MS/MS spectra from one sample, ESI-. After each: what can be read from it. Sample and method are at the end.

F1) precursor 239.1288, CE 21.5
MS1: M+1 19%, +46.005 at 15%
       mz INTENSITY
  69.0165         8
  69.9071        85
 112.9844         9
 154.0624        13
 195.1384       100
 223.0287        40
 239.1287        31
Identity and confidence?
Precursor loses CO2 to 195.1384. Tentative composition C13H19O4-. It comes off at 380 s.

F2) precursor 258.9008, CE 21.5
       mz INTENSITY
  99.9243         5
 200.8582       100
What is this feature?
Likely inorganic or metal-containing ion. This scan alone may not settle the call. It comes off at 380 s.

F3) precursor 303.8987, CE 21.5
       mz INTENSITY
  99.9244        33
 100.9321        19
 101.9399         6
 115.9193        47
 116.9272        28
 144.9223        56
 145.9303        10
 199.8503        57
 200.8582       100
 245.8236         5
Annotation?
Likely inorganic or metal-containing ion. It comes off at 380 s.

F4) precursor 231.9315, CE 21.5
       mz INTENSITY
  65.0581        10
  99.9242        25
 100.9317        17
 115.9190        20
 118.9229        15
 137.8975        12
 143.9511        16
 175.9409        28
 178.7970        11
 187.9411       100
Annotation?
Likely inorganic or metal-containing ion. It comes off at 380 s.

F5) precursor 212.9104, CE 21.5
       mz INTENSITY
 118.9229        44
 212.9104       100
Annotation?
Likely inorganic or metal-containing ion. It comes off at 381 s.

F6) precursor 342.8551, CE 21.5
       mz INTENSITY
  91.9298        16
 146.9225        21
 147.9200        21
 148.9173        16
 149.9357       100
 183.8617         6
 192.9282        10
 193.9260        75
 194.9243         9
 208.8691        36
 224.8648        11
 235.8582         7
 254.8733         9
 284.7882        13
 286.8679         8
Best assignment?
Likely inorganic or metal-containing ion. It comes off at 382 s.

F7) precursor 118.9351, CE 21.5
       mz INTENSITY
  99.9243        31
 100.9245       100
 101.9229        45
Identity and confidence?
Likely inorganic or metal-containing ion. This scan alone may not settle the call. The spectrum may be mixed. It comes off at 382 s.

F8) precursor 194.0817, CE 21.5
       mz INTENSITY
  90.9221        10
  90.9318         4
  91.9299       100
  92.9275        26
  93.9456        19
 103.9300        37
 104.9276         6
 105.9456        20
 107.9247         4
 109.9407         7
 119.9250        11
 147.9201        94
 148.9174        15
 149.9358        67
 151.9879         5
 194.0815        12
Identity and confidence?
Likely inorganic or metal-containing ion. The spectrum may be mixed. It comes off at 383 s.

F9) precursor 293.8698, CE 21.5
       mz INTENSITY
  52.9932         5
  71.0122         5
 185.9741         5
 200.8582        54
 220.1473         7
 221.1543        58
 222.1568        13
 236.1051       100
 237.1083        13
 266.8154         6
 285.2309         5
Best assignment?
Likely inorganic or metal-containing ion. This scan alone may not settle the call. The spectrum may be mixed. It comes off at 383 s.

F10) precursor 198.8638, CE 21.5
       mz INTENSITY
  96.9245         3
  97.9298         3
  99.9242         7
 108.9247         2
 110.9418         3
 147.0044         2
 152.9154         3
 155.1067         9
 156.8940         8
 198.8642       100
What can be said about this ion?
Likely inorganic or metal-containing ion. The spectrum may be mixed. It comes off at 384 s.

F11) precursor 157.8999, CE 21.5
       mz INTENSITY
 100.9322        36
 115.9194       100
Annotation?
Likely inorganic or metal-containing ion. It comes off at 384 s.

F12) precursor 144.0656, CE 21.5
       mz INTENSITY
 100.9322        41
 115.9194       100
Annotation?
Likely inorganic or metal-containing ion. It comes off at 384 s.

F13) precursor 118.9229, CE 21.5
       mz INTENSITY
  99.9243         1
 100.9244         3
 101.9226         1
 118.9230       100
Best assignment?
Likely inorganic or metal-containing ion. It comes off at 385 s.

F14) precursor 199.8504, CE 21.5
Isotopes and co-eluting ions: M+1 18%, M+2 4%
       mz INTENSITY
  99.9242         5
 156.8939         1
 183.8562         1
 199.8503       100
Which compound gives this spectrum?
Likely inorganic or metal-containing ion. It comes off at 385 s.

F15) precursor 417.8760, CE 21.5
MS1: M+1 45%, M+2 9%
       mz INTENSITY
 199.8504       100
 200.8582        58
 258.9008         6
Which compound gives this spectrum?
Likely inorganic or metal-containing ion. It comes off at 385 s.

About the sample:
Organism or sample type: Solanum lycopersicum
MS platform: Thermo Q Exactive Plus Orbitrap
Preparation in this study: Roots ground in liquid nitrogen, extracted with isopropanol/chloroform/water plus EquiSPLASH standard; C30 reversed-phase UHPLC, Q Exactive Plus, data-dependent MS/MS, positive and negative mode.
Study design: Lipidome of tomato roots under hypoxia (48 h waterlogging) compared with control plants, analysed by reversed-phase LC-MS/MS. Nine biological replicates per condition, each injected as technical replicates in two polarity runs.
Strain: Moneymaker
Method: C30 reversed phase, negative mode
Material: roots
Extract: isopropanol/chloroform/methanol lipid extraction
Treatment: hypoxia (48 h waterlogging)
Title: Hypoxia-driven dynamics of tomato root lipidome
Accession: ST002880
